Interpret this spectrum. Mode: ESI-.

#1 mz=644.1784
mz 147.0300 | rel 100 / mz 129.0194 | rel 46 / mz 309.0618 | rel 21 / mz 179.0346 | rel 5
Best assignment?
Tentative formulas, best first: C34H30NO12-, score 0.34. Collision energy 27.5.

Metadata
Species named by the depositors: Coptis chinensis
Acquired on: Q Exactive
Project: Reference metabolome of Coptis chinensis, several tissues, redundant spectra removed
